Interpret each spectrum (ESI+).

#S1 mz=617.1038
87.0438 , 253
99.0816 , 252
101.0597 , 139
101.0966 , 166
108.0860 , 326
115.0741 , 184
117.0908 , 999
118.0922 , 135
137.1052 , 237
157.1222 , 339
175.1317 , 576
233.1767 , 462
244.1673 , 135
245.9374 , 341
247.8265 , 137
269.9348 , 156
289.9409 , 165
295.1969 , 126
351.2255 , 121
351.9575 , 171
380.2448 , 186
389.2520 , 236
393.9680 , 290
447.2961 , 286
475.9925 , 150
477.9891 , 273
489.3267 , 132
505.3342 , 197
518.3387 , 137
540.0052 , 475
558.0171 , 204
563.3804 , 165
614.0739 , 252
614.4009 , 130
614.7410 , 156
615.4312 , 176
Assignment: Low-mass fragments fit 157.1222 C9H17O2+, 117.0908 C6H13O2+, 101.0966 C6H13O+, 101.0597 C5H9O2+, 87.0438 C4H7O2+. No confident formula. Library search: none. Elutes at 8.9 min.

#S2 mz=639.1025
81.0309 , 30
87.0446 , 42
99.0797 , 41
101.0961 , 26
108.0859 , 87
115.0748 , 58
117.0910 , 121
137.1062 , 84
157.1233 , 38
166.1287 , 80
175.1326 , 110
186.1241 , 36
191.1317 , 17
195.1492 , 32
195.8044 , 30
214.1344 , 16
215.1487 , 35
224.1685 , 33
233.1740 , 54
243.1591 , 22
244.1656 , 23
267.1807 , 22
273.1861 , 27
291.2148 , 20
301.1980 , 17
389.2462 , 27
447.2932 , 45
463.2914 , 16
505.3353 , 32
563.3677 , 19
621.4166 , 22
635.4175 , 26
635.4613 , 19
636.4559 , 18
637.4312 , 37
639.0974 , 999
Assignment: Low-mass fragments fit 117.0910 C6H13O2+, 101.0961 C6H13O+, 87.0446 C4H7O2+. No confident formula. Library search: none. Elutes at 8.8 min.

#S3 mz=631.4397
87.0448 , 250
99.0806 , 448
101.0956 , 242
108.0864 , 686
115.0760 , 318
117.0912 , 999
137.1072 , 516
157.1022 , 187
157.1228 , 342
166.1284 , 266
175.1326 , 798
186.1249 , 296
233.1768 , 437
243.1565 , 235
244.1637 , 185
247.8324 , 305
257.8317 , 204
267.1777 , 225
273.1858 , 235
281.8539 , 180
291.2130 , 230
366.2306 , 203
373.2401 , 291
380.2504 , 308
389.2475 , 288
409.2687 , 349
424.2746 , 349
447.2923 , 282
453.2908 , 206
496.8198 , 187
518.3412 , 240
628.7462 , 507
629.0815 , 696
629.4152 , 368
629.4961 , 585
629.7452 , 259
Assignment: Low-mass fragments fit 157.1228 C9H17O2+, 137.1072 C8H13N2+, 117.0912 C6H13O2+, 115.0760 C6H11O2+, 99.0806 C6H11O+. No confident formula. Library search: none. Elutes at 8.8 min.

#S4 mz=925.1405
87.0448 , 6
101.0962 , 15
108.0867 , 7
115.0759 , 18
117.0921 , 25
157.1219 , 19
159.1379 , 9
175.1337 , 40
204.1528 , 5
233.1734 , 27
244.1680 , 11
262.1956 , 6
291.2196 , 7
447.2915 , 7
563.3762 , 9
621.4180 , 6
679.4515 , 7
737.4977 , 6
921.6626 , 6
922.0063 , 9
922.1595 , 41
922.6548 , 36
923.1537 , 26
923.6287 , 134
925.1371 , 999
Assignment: Low-mass fragments fit 159.1379 C9H19O2+, 115.0759 C6H11O2+, 101.0962 C6H13O+. No confident formula. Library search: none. Elutes at 8.9 min.

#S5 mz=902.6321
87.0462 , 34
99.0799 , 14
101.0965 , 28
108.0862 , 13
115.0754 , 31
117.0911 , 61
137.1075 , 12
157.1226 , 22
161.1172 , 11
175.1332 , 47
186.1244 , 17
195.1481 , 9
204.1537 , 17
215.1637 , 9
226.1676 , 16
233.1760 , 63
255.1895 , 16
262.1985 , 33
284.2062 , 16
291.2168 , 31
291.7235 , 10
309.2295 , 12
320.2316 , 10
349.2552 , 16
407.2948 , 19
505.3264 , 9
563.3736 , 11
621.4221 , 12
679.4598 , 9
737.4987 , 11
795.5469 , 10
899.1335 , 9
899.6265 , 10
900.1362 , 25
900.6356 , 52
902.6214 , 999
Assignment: Low-mass fragments fit 161.1172 C8H17O3+, 157.1226 C9H17O2+, 137.1075 C8H13N2+, 117.0911 C6H13O2+, 115.0754 C6H11O2+, 101.0965 C6H13O+. No confident formula. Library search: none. Elutes at 8.9 min.

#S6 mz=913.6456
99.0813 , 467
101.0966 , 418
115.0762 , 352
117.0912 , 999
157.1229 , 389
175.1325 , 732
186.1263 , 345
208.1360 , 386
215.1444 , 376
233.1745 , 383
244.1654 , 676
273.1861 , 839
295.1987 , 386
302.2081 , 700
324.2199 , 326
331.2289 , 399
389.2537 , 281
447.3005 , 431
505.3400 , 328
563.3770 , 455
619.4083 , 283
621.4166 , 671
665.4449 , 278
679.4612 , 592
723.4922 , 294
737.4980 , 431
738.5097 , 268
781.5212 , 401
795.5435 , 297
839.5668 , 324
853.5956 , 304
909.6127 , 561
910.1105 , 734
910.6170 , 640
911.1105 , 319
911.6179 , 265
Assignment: Low-mass fragments fit 157.1229 C9H17O2+, 117.0912 C6H13O2+, 101.0966 C6H13O+. No confident formula. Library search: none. Elutes at 8.9 min.

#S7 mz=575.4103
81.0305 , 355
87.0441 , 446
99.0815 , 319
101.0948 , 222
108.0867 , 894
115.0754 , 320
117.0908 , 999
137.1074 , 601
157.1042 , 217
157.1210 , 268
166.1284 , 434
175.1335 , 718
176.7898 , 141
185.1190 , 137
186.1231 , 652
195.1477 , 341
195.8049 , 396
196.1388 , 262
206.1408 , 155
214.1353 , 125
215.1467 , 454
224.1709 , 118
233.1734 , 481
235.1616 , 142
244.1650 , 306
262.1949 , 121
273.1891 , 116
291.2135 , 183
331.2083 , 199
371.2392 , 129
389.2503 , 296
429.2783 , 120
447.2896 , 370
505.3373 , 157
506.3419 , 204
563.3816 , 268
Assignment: Low-mass fragments fit 137.1074 C8H13N2+, 117.0908 C6H13O2+, 115.0754 C6H11O2+, 87.0441 C4H7O2+. No confident formula. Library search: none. Elutes at 8.8 min.

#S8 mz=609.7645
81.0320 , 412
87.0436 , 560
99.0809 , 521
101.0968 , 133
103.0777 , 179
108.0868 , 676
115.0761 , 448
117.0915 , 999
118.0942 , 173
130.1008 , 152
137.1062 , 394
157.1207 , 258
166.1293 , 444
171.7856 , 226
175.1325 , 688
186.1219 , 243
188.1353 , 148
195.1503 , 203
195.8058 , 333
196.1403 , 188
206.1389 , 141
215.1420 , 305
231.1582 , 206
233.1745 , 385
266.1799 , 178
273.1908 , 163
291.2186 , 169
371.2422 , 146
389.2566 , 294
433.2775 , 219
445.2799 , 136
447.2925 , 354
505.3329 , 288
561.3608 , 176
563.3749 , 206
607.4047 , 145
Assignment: Low-mass fragments fit 117.0915 C6H13O2+, 101.0968 C6H13O+, 99.0809 C6H11O+, 87.0436 C4H7O2+. No confident formula. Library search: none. Elutes at 8.9 min.

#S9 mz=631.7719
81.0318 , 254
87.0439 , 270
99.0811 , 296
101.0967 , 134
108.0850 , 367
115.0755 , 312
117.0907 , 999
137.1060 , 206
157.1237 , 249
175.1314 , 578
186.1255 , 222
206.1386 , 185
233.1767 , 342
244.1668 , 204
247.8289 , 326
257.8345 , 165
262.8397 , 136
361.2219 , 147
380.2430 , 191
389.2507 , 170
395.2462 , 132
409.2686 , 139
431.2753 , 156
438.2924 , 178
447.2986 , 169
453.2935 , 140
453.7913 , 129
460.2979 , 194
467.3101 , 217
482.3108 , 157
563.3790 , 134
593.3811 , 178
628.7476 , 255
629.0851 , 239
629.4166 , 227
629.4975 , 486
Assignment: Low-mass fragments fit 115.0755 C6H11O2+, 101.0967 C6H13O+, 99.0811 C6H11O+, 87.0439 C4H7O2+. No confident formula. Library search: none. Elutes at 8.9 min.

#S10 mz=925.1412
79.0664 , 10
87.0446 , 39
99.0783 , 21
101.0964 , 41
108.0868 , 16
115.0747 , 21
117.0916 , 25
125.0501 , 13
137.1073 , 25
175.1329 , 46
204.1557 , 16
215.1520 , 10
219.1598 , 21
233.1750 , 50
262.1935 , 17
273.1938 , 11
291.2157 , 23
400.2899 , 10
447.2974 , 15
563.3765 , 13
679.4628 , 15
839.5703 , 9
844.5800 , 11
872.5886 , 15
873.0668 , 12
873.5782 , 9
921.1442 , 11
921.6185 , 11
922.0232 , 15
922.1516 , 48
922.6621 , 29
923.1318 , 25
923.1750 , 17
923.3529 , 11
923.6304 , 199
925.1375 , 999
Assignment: Low-mass fragments fit 137.1073 C8H13N2+, 117.0916 C6H13O2+, 101.0964 C6H13O+, 87.0446 C4H7O2+. No confident formula. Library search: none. Elutes at 8.9 min.

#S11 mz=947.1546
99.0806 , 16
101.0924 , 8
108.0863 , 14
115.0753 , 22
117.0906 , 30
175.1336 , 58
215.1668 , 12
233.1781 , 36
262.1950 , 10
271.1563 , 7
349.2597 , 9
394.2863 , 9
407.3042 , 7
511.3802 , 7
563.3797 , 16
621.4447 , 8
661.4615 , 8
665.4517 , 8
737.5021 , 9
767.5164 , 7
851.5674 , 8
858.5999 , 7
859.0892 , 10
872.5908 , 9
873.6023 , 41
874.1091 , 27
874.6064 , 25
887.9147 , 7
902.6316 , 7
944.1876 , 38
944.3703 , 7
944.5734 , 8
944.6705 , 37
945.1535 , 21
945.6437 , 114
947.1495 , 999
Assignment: Low-mass fragments fit 115.0753 C6H11O2+, 99.0806 C6H11O+. No confident formula. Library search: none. Elutes at 8.8 min.

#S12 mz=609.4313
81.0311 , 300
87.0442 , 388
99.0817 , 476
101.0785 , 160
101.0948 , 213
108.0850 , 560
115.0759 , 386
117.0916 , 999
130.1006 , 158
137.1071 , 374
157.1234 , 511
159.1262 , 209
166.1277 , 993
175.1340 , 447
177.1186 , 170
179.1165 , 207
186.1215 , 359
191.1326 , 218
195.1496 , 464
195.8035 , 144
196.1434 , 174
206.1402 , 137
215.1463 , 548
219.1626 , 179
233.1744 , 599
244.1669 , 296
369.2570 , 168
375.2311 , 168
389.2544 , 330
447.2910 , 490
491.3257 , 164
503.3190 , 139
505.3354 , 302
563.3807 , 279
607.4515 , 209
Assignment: Low-mass fragments fit 137.1071 C8H13N2+, 117.0916 C6H13O2+, 115.0759 C6H11O2+, 87.0442 C4H7O2+. No confident formula. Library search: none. Elutes at 8.9 min.

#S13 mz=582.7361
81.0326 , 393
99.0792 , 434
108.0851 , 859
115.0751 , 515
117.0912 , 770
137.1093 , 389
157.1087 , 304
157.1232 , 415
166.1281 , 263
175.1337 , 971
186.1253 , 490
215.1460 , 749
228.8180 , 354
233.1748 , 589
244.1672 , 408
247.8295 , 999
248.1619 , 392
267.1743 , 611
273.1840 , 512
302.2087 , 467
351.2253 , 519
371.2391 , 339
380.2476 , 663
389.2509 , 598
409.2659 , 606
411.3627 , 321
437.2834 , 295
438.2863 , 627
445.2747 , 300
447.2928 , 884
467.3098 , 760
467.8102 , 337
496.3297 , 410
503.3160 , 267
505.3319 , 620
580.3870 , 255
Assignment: Low-mass fragments fit 117.0912 C6H13O2+, 115.0751 C6H11O2+. No confident formula. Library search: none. Elutes at 8.8 min.

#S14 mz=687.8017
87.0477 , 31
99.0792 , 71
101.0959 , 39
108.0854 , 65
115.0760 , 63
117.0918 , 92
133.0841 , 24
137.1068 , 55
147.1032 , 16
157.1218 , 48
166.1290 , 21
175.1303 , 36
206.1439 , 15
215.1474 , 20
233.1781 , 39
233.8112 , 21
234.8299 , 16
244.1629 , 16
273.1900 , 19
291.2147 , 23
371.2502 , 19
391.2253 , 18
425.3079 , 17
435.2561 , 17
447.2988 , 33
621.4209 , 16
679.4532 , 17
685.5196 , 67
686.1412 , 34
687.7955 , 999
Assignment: Low-mass fragments fit 137.1068 C8H13N2+, 115.0760 C6H11O2+, 101.0959 C6H13O+. No confident formula. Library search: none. Elutes at 8.9 min.

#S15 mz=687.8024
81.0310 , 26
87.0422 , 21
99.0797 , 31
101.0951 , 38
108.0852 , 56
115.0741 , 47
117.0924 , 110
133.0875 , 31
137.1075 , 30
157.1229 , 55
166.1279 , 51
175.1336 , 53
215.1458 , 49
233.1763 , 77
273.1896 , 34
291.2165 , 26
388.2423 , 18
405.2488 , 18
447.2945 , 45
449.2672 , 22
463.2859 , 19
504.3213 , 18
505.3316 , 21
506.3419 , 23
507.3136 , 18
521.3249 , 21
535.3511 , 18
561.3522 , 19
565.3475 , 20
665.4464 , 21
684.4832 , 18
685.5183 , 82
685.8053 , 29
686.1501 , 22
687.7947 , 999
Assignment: Low-mass fragments fit 157.1229 C9H17O2+, 137.1075 C8H13N2+. No confident formula. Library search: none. Elutes at 8.9 min.

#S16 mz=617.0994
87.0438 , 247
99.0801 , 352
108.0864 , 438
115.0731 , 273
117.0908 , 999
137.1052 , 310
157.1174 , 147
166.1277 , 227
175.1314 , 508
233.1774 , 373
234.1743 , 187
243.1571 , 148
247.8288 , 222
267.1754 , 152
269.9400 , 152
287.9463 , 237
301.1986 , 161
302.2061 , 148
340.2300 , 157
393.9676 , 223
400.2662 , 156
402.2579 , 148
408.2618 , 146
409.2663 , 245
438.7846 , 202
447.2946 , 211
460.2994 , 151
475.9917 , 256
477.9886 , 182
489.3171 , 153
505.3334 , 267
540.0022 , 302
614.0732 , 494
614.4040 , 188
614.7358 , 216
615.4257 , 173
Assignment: Low-mass fragments fit 117.0908 C6H13O2+, 87.0438 C4H7O2+. No confident formula. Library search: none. Elutes at 8.9 min.
